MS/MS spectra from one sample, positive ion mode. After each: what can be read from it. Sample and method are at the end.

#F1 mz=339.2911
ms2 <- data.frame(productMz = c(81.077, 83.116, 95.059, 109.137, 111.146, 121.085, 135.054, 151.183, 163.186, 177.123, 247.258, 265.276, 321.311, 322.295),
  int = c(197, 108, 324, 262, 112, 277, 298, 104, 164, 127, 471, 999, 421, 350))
The ion is C21H39O3+. This scan alone may not settle the call. Much of the strong signal is not assigned to this ion. tR 945 s.

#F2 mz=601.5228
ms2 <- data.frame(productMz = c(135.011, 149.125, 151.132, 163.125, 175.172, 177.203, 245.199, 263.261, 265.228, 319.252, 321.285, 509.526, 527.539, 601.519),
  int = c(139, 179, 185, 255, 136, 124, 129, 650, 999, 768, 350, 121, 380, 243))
Tentative composition C39H69O4+. This scan alone may not settle the call. Much of the strong signal is not assigned to this ion. tR 933 s.

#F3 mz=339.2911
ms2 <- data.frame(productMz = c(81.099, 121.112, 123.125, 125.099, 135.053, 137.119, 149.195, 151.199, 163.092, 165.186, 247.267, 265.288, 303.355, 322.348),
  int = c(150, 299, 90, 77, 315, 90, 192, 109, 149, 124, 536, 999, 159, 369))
Tentative composition C21H39O3+. This scan alone may not settle the call. Much of the strong signal is not assigned to this ion. tR 965 s.

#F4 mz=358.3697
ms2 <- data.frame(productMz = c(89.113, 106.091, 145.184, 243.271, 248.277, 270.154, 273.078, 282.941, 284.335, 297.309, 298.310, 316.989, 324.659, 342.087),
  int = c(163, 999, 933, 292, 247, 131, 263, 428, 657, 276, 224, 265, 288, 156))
Tentative composition C22H48NO2+. Much of the strong signal is not assigned to this ion. tR 949 s.

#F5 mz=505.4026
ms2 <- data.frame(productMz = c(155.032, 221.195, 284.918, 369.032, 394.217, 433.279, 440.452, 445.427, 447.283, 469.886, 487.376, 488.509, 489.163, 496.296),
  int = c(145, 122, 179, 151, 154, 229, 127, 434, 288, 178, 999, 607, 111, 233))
Tentative composition C30H53N2O4+. This scan alone may not settle the call. Much of the strong signal is not assigned to this ion. tR 941 s.

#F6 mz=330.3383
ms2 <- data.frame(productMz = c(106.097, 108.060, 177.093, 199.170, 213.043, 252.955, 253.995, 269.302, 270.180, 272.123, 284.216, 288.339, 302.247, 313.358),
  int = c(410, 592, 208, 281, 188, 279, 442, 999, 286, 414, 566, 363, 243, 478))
Tentative composition C20H44NO2+. Much of the strong signal is not assigned to this ion. tR 957 s.

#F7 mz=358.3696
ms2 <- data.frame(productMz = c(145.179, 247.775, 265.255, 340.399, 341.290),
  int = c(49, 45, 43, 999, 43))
Tentative composition C22H48NO2+. tR 959 s.

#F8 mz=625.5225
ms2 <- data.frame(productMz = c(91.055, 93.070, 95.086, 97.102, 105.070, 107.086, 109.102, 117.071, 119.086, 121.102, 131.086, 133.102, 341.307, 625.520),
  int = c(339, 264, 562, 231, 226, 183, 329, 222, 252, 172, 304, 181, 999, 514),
  ion = c("C7H7+", "C7H9+", "C7H11+", "C7H13+", "C8H9+", "C8H11+", "C8H13+", "C9H9+", "C9H11+", "C9H13+", "C10H11+", "C10H13+", "C21H41O3+", "C41H69O4+ precursor"))
Tentative composition C41H69O4+. tR 952 s.

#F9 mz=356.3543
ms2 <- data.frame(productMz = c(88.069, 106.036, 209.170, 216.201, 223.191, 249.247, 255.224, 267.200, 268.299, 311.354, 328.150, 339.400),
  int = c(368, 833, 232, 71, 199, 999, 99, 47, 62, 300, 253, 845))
The ion is C22H46NO2+. Much of the strong signal is not assigned to this ion. tR 966 s.

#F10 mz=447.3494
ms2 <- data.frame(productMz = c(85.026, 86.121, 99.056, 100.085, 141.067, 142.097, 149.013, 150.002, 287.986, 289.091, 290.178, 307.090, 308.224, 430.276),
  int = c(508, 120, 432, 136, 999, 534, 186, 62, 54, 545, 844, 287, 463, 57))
Tentative composition C28H47O4+. This scan alone may not settle the call. Much of the strong signal is not assigned to this ion. tR 937 s.

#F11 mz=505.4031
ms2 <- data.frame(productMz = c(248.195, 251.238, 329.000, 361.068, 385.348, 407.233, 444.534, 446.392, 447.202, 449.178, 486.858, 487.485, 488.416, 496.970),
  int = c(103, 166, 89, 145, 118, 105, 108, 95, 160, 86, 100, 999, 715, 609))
Tentative composition C30H53N2O4+. This scan alone may not settle the call. Much of the strong signal is not assigned to this ion. tR 931 s.

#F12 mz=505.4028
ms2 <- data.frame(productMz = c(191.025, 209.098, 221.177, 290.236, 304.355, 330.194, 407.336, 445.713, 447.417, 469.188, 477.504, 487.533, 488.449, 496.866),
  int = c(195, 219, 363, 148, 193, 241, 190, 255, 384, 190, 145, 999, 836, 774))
Tentative composition C30H53N2O4+. This scan alone may not settle the call. Much of the strong signal is not assigned to this ion. tR 952 s.

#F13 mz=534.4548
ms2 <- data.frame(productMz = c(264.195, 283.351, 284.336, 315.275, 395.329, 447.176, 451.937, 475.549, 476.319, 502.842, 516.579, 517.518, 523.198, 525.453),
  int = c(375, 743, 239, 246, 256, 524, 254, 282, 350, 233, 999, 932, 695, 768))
Tentative composition C33H60NO4+. This scan alone may not settle the call. Much of the strong signal is not assigned to this ion. tR 938 s.

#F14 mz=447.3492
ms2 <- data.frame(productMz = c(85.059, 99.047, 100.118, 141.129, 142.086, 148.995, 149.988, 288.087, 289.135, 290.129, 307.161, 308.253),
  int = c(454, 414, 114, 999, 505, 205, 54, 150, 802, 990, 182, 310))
Tentative composition C28H47O4+. This scan alone may not settle the call. Much of the strong signal is not assigned to this ion. tR 964 s.

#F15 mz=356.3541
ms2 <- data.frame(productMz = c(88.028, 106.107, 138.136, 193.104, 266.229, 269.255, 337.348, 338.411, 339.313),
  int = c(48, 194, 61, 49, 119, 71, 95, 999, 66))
The ion is C22H46NO2+. Much of the strong signal is not assigned to this ion. tR 956 s.

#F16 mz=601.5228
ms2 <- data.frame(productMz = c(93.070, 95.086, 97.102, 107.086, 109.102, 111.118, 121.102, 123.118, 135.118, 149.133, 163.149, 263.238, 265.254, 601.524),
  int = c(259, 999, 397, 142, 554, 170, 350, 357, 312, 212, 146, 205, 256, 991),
  ion = c("C7H9+", "C7H11+", "C7H13+", "C8H11+", "C8H13+", "C8H15+", "C9H13+", "C9H15+", "C10H15+", "C11H17+", "C12H19+", "C18H31O+", "C18H33O+", "C39H69O4+ precursor"))
Likely formula C39H70O5 ([M+H-H2O]+, ion C39H69O4+). tR 932 s.

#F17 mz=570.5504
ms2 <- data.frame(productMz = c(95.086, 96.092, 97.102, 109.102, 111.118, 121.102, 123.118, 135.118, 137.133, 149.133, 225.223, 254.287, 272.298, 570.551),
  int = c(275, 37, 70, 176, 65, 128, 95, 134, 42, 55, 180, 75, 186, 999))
Fragments with one fitting formula: 149.133 C11H17+, 137.133 C10H17+, 135.118 C10H15+, 123.118 C9H15+, 121.102 C9H13+, 111.118 C8H15+, 109.102 C8H13+, 97.102 C7H13+, 95.086 C7H11+. No confident formula. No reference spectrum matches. tR 968 s.

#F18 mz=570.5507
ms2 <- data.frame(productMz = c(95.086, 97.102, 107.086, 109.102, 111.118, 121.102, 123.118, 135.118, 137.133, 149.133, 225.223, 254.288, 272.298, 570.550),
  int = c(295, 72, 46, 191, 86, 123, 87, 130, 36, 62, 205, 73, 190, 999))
Fragments with one fitting formula: 149.133 C11H17+, 137.133 C10H17+, 135.118 C10H15+, 123.118 C9H15+, 121.102 C9H13+, 111.118 C8H15+, 109.102 C8H13+, 107.086 C8H11+, 97.102 C7H13+, 95.086 C7H11+. No confident formula. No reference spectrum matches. tR 939 s.

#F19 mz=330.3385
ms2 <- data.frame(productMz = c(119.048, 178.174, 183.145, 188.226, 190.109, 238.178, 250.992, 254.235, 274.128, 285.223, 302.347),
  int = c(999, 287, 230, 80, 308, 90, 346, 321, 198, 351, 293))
Tentative composition C20H44NO2+. Much of the strong signal is not assigned to this ion. tR 967 s.

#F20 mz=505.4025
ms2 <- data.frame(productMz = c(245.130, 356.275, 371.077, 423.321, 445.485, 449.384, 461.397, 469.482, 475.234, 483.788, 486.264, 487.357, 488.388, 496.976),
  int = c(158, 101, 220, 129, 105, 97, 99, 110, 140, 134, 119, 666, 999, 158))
Tentative composition C30H53N2O4+. This scan alone may not settle the call. Much of the strong signal is not assigned to this ion. tR 961 s.

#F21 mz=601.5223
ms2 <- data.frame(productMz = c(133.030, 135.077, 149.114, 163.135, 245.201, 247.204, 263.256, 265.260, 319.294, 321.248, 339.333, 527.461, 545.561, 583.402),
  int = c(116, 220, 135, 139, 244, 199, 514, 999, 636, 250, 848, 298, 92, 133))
Tentative composition C39H69O4+. This scan alone may not settle the call. Much of the strong signal is not assigned to this ion. tR 942 s.

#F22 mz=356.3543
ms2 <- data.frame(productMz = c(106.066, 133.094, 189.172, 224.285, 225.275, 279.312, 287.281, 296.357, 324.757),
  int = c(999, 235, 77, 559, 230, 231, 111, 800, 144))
The ion is C22H46NO2+. tR 936 s.

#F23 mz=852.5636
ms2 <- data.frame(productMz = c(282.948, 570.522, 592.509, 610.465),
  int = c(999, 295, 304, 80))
Tentative composition C43H83NO13P+. This scan alone may not settle the call. tR 944 s.

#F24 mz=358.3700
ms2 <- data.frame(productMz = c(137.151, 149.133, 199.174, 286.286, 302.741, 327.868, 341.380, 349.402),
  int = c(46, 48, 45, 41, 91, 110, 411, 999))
Tentative composition C22H48NO2+. tR 971 s.

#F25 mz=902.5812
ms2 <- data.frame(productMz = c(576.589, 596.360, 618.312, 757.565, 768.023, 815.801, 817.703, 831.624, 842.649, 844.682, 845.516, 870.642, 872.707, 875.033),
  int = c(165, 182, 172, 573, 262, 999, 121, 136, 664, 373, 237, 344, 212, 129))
Tentative composition C47H85NO13P+. This scan alone may not settle the call. Much of the strong signal is not assigned to this ion. tR 932 s.

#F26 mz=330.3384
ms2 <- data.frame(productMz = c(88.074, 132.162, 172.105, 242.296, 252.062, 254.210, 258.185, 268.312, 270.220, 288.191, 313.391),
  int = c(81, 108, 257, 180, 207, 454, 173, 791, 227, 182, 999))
Tentative composition C20H44NO2+. Much of the strong signal is not assigned to this ion. tR 947 s.

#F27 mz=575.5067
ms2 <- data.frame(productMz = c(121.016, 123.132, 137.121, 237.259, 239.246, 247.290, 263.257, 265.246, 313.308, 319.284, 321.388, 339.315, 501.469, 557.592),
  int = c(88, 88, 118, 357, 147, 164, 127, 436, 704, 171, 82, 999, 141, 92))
Tentative composition C37H67O4+. This scan alone may not settle the call. Much of the strong signal is not assigned to this ion. tR 934 s.

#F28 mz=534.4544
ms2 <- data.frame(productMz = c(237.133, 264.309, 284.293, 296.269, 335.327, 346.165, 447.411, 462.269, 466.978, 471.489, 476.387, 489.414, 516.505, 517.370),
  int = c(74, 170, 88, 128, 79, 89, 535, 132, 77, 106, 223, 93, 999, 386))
Tentative composition C33H60NO4+. This scan alone may not settle the call. Much of the strong signal is not assigned to this ion. tR 959 s.

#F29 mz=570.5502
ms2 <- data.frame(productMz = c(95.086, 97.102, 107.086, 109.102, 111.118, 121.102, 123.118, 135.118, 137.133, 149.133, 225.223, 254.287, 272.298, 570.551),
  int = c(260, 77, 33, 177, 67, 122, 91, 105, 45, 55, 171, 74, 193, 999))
Fragments with one fitting formula: 149.133 C11H17+, 137.133 C10H17+, 135.118 C10H15+, 123.118 C9H15+, 121.102 C9H13+, 111.118 C8H15+, 109.102 C8H13+, 107.086 C8H11+, 97.102 C7H13+, 95.086 C7H11+. No confident formula. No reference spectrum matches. tR 948 s.

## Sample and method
Organism: Homo sapiens
Instrument: LTQ Orbitrap Velos
Sample: time: 48 h; treatment: viral protein NSP6 plasmid; strain: HEK293T; material: cells
Title: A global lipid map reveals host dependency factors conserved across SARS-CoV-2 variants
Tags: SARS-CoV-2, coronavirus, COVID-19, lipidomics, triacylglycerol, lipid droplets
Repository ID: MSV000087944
